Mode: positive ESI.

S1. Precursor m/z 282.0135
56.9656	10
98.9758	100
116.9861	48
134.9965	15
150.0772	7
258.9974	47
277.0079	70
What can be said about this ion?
Reads as calcium adduct ion (CaC6H12NO9+). Energy setting: 27.5.

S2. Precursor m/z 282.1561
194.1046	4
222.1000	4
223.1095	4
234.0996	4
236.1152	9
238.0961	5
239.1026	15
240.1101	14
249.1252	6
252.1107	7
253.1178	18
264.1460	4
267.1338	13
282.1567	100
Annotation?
Best ion formula, uncertain: C12H20N5O3+. Energy setting: 27.5.
Peak formulas, by exact mass: 282.1567: precursor; 267.1338: C11H17N5O3+•; 264.1460: C12H18N5O2+ (loss of H2O); 253.1178: C10H15N5O3+•; 240.1101: C9H14N5O3+ (loss of C3H6); 236.1152: C10H14N5O2+ (loss of C2H6O); 234.0996: C10H12N5O2+ (loss of C2H8O); 222.1000: C11H14N2O3+•; 194.1046: C8H12N5O+ (loss of C4H8O2)

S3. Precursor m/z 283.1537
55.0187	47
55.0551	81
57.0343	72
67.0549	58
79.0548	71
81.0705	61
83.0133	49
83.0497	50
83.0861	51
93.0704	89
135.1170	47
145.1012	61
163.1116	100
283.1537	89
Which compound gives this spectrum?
Ion C15H23O5+, likely [M+H]+ of C15H22O5; structure open. Energy setting: 27.5.
Peak formulas, by exact mass: 283.1537: precursor; 163.1116: C11H15O+ (loss of C4H8O4); 145.1012: C11H13+ (loss of C4H10O5); 135.1170: C10H15+ (loss of C5H8O5); 93.0704: C7H9+ (loss of C8H14O5); 83.0861: C6H11+; 83.0497: C5H7O+; 83.0133: C4H3O2+; 81.0705: C6H9+; 79.0548: C6H7+; 67.0549: C5H7+; 57.0343: C3H5O+; 55.0551: C4H7+; 55.0187: C3H3O+

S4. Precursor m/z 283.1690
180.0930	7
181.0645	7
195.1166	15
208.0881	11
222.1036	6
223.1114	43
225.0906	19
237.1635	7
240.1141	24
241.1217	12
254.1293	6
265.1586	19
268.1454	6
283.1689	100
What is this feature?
[M+H]+ of C19H22O2; best candidate, uncertain: Miltirone, CC(C)C1=Cc2ccc3c(c2C(=O)C1=O)CCCC3(C)C. Class: Prenol lipids. Energy setting: 27.5.
Peak formulas, by exact mass: 283.1689: precursor; 268.1454: C18H20O2+•; 265.1586: C19H21O+ (loss of H2O); 241.1217: C16H17O2+ (loss of C3H6); 240.1141: C16H16O2+•; 237.1635: C18H21+ (loss of CH2O2); 225.0906: C15H13O2+ (loss of C4H10); 223.1114: C16H15O+ (loss of C3H8O); 222.1036: C16H14O+•; 208.0881: C15H12O+•; 195.1166: C15H15+ (loss of C4H8O2); 181.0645: C13H9O+ (loss of C6H14O); 180.0930: C14H12+•
Chance of each structure for C19H22O2 [M+H]+: Miltirone, CC(C)C1=Cc2ccc3c(c2C(=O)C1=O)CCCC3(C)C 61%; something else 39%

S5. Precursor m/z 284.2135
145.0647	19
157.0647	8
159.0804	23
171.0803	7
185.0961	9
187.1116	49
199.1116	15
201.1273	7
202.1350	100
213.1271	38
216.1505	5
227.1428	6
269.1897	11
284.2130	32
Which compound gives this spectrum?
Formula: undetermined. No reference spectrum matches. Energy setting: 27.5.

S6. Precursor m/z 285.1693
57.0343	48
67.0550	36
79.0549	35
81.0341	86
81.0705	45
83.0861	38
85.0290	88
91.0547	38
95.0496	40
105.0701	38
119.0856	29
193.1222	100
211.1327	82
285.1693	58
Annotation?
Ion C15H25O5+, likely [M+H]+ of C15H24O5; structure open. Class: Fatty Acyls. Energy setting: 27.5.
Peak formulas, by exact mass: 285.1693: precursor; 211.1327: C12H19O3+ (loss of C3H6O2); 193.1222: C12H17O2+ (loss of C3H8O3); 119.0856: C9H11+ (loss of C6H14O5); 105.0701: C8H9+ (loss of C7H16O5); 95.0496: C6H7O+ (loss of C9H18O4); 91.0547: C7H7+ (loss of C8H18O5); 85.0290: C4H5O2+; 83.0861: C6H11+; 81.0705: C6H9+; 81.0341: C5H5O+; 79.0549: C6H7+; 67.0550: C5H7+; 57.0343: C3H5O+
Chance of each structure for C15H24O5 [M+H]+: O=C(CCCCCCCc1ccco1)OCC(O)CO (in silico) 11%; CCC=CCC1C(=O)CCC1CC(=O)OCC(O)CO 10%; something else 79%

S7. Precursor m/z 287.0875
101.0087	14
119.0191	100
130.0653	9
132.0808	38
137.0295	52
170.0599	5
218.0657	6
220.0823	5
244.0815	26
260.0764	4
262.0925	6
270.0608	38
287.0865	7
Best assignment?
Neutral losses: NH3 to 270.0608, HNCO to 244.0815. Formula: undetermined. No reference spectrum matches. Energy setting: 27.5.

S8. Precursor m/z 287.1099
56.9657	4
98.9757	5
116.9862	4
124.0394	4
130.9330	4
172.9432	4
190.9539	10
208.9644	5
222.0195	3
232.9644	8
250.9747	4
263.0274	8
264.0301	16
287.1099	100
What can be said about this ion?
By mass alone: 124.0394 C6H6NO2+. Formula: undetermined. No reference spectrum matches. Energy setting: 27.5.

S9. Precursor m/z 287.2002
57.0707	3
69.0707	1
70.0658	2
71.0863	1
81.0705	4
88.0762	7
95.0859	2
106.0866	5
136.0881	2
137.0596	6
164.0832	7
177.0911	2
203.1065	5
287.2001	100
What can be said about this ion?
By mass alone: 95.0859 C7H11+, 81.0705 C6H9+. Formula: undetermined. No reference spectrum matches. Energy setting: 27.5.

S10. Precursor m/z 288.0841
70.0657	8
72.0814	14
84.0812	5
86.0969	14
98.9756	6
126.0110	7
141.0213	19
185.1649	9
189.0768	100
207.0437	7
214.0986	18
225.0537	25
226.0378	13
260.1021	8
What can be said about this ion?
By mass alone: 86.0969 C5H12N+, 84.0812 C5H10N+, 70.0657 C4H8N+. Formula candidates: C13H13F3NO3+, score 0.22. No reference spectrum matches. Energy setting: 27.5.

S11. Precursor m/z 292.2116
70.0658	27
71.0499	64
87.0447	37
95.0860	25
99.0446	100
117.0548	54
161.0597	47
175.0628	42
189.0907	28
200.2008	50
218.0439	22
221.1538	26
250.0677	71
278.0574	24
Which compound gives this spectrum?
Best ion formula, uncertain: C14H30NO5+. Energy setting: 27.5.
Peak formulas, by exact mass: 221.1538: C14H21O2+ (loss of H9NO3); 200.2008: C12H26NO+ (loss of C2H4O4); 117.0548: C5H9O3+ (loss of C9H21NO2); 99.0446: C5H7O2+ (loss of C9H23NO3); 95.0860: C7H11+ (loss of C7H19NO5); 87.0447: C4H7O2+; 71.0499: C4H7O+; 70.0658: C4H8N+

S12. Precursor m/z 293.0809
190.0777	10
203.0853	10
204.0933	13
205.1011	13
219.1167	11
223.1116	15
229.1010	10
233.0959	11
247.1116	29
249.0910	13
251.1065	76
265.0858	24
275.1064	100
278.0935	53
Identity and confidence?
Best ion formula, uncertain: C18H13O4+. Some main peaks are unassigned, so the spectrum may be mixed. Energy setting: 27.5.

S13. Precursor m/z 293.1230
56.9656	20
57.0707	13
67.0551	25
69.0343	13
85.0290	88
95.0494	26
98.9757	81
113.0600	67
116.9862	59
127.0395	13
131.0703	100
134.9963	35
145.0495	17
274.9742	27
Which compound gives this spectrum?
Ion C12H21O8+, likely [M+H]+ of C12H20O8; structure open. Energy setting: 27.5.
Peak formulas, by exact mass: 145.0495: C6H9O4+ (loss of C6H12O4); 131.0703: C6H11O3+ (loss of C6H10O5); 127.0395: C6H7O3+ (loss of C6H14O5); 113.0600: C6H9O2+ (loss of C6H12O6); 95.0494: C6H7O+ (loss of C6H14O7); 85.0290: C4H5O2+; 69.0343: C4H5O+; 67.0551: C5H7+; 57.0707: C4H9+
Chance of each structure for C12H20O8 [M+H]+: CC1(C)COC(=O)C1OC1OC(CO)C(O)C(O)C1O 31%; Parasorboside, CC1CC(OC2OC(CO)C(O)C(O)C2O)CC(=O)O1 6%; something else 63%

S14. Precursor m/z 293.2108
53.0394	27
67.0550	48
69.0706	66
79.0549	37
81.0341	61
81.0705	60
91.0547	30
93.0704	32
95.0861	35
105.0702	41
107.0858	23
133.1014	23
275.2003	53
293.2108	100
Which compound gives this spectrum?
Ion C18H29O3+, likely [M+H]+ of C18H28O3; structure open. Class: Fatty Acyls. Energy setting: 27.5.
Peak formulas, by exact mass: 293.2108: precursor; 275.2003: C18H27O2+ (loss of H2O); 133.1014: C10H13+ (loss of C8H16O3); 107.0858: C8H11+ (loss of C10H18O3); 105.0702: C8H9+ (loss of C10H20O3); 95.0861: C7H11+ (loss of C11H18O3); 93.0704: C7H9+; 91.0547: C7H7+; 81.0705: C6H9+; 81.0341: C5H5O+; 79.0549: C6H7+; 69.0706: C5H9+; 67.0550: C5H7+; 53.0394: C4H5+

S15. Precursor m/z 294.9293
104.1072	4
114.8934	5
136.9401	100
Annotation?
Likely inorganic or metal-containing ion. Energy setting: 27.5.

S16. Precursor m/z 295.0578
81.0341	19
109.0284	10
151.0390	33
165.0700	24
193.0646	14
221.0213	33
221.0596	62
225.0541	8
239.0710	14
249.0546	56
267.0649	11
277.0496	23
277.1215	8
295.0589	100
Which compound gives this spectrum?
Best ion formula, uncertain: C15H12NaO5+. Energy setting: 27.5.
Peak formulas, by exact mass: 295.0589: precursor; 225.0541: C14H9O3+ (loss of CH3NaO2); 221.0596: C15H9O2+ (loss of H3NaO3); 193.0646: C14H9O+ (loss of CH3NaO4); 165.0700: C13H9+ (loss of C2H3NaO5); 151.0390: C8H7O3+ (loss of C7H5NaO2); 109.0284: C6H5O2+ (loss of C9H7NaO3); 81.0341: C5H5O+
Chance of each structure for C15H12O5 [M+Na]+: alternariol monomethyl ether, COc1cc(O)c2c(=O)oc3cc(O)cc(C)c3c2c1 25%; Toralactone, COc1cc(O)c2c(O)c3c(=O)oc(C)cc3cc2c1 5%; something else 70%

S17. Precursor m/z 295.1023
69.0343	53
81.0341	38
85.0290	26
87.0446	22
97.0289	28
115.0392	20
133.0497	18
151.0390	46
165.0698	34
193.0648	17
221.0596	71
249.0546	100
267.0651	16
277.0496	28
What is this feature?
Best ion formula, uncertain: C11H19O9+. Energy setting: 27.5.

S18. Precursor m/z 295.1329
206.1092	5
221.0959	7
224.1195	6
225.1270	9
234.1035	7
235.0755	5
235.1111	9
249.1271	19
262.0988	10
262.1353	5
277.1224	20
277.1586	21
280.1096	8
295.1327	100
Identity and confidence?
Neutral losses: H2O to 277.1224, CH2O2 to 249.1271, C2H4O2 to 235.1111. Formula: undetermined. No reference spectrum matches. Energy setting: 27.5.

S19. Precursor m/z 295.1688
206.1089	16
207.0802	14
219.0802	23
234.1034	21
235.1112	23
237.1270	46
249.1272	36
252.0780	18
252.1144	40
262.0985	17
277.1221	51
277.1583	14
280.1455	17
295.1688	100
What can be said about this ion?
Ion formula C20H23O2+; adduct and structure open. Energy setting: 27.5.
Peak formulas, by exact mass: 295.1688: precursor; 280.1455: C19H20O2+•; 277.1583: C20H21O+ (loss of H2O); 252.1144: C17H16O2+•; 249.1272: C18H17O+ (loss of C2H6O); 237.1270: C17H17O+ (loss of C3H6O); 235.1112: C17H15O+ (loss of C3H8O); 234.1034: C17H14O+•; 207.0802: C15H11O+ (loss of C5H12O); 206.1089: C16H14+•

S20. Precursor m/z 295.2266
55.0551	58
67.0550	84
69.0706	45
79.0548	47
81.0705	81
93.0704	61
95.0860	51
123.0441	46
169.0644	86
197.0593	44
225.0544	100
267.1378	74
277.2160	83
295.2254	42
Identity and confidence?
Ion formula C18H31O3+; adduct and structure open. Energy setting: 27.5.
Peak formulas, by exact mass: 295.2254: precursor; 277.2160: C18H29O2+ (loss of H2O); 123.0441: C7H7O2+ (loss of C11H24O); 95.0860: C7H11+; 93.0704: C7H9+; 81.0705: C6H9+; 79.0548: C6H7+; 69.0706: C5H9+; 67.0550: C5H7+; 55.0551: C4H7+

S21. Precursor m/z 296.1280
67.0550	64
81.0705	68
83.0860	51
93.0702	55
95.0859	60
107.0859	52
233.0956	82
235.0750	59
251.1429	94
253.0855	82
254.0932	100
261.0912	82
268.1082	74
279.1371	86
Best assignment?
[M+NH4]+ of C18H14O3; best candidate, uncertain: Dihydrotanshinone i, Cc1cccc2c3c(ccc12)C1=C(C(=O)C3=O)C(C)CO1. Energy setting: 27.5.
Peak formulas, by exact mass: 261.0912: C18H13O2+ (loss of H2O + NH3); 254.0932: C16H14O3+•; 253.0855: C16H13O3+ (loss of C2H5N); 235.0750: C16H11O2+ (loss of C2H7NO); 233.0956: C17H13O+ (loss of CH5NO2); 107.0859: C8H11+ (loss of C10H7NO3); 95.0859: C7H11+; 93.0702: C7H9+; 83.0860: C6H11+; 81.0705: C6H9+; 67.0550: C5H7+
Chance of each structure for C18H14O3 [M+NH4]+: Dihydrotanshinone i, Cc1cccc2c3c(ccc12)C1=C(C(=O)C3=O)C(C)CO1 57%; Cc1cccc2c3c(ccc12)C(=O)C1=C(OCC1C)C3=O 6%; something else 37%

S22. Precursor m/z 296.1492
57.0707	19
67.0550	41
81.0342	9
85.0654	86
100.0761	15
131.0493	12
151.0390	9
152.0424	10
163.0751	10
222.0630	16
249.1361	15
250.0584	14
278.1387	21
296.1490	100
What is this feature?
Ion C15H22NO5+, likely [M+H]+ of C15H21NO5; structure open. Energy setting: 27.5.
Peak formulas, by exact mass: 296.1490: precursor; 278.1387: C15H20NO4+ (loss of H2O); 249.1361: C14H19NO3+•; 163.0751: C10H11O2+ (loss of C5H11NO3); 151.0390: C8H7O3+ (loss of C7H15NO2); 131.0493: C9H7O+ (loss of C6H15NO4); 100.0761: C5H10NO+ (loss of C10H12O4); 85.0654: C5H9O+; 81.0342: C5H5O+; 67.0550: C5H7+; 57.0707: C4H9+

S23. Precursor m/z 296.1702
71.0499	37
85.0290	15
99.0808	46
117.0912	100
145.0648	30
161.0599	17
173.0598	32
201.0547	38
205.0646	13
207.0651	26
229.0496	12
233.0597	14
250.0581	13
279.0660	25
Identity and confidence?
Best ion formula, uncertain: C12H26NO7+. Energy setting: 27.5.
Peak formulas, by exact mass: 161.0599: C10H9O2+ (loss of C2H17NO5); 145.0648: C10H9O+ (loss of C2H17NO6); 117.0912: C6H13O2+ (loss of C6H13NO5); 99.0808: C6H11O+ (loss of C6H15NO6); 85.0290: C4H5O2+; 71.0499: C4H7O+

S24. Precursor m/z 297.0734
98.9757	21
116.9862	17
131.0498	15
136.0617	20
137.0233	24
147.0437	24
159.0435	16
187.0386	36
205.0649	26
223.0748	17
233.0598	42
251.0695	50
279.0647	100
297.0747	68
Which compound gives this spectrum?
Neutral losses: CH2O2 to 251.0695. Formula: undetermined. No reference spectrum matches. Energy setting: 27.5.

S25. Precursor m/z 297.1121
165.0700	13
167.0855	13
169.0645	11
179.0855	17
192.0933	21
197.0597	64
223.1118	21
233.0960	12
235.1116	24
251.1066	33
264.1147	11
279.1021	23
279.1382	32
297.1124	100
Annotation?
Tentatively Cc1cccc2c3c(ccc12)C(C1C(=O)OCC1C)OC3=O or a related isomer (C18H16O4, [M+H]+). Energy setting: 27.5.
Peak formulas, by exact mass: 297.1124: precursor; 279.1021: C18H15O3+ (loss of H2O); 251.1066: C17H15O2+ (loss of CH2O2); 235.1116: C17H15O+ (loss of CH2O3); 233.0960: C17H13O+ (loss of CH2O2 + H2O); 223.1118: C16H15O+ (loss of C2H2O3); 197.0597: C13H9O2+ (loss of C5H8O2); 192.0933: C15H12+•; 179.0855: C14H11+ (loss of C4H6O4); 169.0645: C12H9O+ (loss of C6H8O3); 167.0855: C13H11+ (loss of C5H6O4); 165.0700: C13H9+ (loss of C5H8O4)
Chance of each structure for C18H16O4 [M+H]+: Cc1cccc2c3c(ccc12)C(C1C(=O)OCC1C)OC3=O 26%; something else 74%

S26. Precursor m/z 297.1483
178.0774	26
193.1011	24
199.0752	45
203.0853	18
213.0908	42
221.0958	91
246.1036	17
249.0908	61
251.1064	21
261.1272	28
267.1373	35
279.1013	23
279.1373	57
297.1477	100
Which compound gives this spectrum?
Ion C19H21O3+, likely [M+H]+ of C19H20O3; structure open. Energy setting: 27.5.
Peak formulas, by exact mass: 297.1477: precursor; 267.1373: C18H19O2+ (loss of CH2O); 261.1272: C19H17O+ (loss of 2 H2O); 251.1064: C17H15O2+ (loss of C2H6O); 249.0908: C17H13O2+ (loss of C2H8O); 246.1036: C18H14O+•; 221.0958: C16H13O+ (loss of C3H8O2); 213.0908: C14H13O2+ (loss of C5H8O); 203.0853: C16H11+ (loss of C3H10O3); 199.0752: C13H11O2+ (loss of C6H10O); 193.1011: C15H13+ (loss of C4H8O3); 178.0774: C14H10+•

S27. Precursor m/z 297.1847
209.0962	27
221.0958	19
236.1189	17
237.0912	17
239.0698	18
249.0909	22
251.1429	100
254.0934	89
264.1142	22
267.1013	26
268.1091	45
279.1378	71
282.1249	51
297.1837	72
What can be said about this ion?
Best ion formula, uncertain: C20H25O2+. Energy setting: 27.5.

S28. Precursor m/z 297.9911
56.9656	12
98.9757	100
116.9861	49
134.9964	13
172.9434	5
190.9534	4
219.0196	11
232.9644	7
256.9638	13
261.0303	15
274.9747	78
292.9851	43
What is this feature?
Likely inorganic or metal-containing ion. Energy setting: 27.5.

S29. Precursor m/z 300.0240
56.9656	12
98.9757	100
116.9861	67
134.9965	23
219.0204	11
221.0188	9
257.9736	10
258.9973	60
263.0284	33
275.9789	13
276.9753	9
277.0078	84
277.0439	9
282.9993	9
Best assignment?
Reads as calcium adduct ion (CaC6H14NO10+). Energy setting: 27.5.
